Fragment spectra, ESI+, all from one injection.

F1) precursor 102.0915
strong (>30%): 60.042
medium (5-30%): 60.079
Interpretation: Tentative composition C5H12NO+. This scan alone may not settle the call. Eluted at 8 s.

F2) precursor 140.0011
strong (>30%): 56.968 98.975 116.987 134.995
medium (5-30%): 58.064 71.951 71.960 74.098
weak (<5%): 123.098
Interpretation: Reads as inorganic or metal-containing ion. Eluted at 9 s.

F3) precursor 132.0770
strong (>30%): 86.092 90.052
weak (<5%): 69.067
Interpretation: Tentative composition C4H10N3O2+. This scan alone may not settle the call. Eluted at 21 s.

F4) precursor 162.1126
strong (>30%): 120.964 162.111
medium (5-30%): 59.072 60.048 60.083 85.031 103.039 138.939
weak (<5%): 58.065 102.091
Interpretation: Ion formula C7H16NO3+; adduct and structure open. Eluted at 22 s.

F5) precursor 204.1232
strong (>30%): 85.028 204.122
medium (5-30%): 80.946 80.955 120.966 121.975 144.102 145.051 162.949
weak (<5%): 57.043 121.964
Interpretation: Ion formula C9H18NO4+; adduct and structure open. Eluted at 22 s.

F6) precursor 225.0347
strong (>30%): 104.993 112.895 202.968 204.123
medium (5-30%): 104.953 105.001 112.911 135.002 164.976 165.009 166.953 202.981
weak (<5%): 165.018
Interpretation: Reads as inorganic or metal-containing ion. This scan alone may not settle the call. Eluted at 23 s.

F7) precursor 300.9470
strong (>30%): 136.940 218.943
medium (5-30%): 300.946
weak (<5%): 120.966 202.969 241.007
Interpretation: Reads as inorganic or metal-containing ion. Eluted at 23 s.

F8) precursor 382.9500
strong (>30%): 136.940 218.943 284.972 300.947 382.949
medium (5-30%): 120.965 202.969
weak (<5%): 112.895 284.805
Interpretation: Reads as inorganic or metal-containing ion. Eluted at 23 s.

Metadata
Source: Mus musculus
Preparation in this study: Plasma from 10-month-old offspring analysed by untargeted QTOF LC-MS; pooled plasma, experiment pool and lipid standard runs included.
Study design: Mouse dams were fed control, Mediterranean or Western high-fat diets, with or without bisphenol A, before and during pregnancy and lactation. Offspring were weaned onto control diet and their plasma was profiled by untargeted LC-MS at 10 months. The study asks whether prenatal diet affects metabolic programming.
Time: 10 months
Material: plasma
Treatment: maternal Western high-fat diet, no BPA
Study: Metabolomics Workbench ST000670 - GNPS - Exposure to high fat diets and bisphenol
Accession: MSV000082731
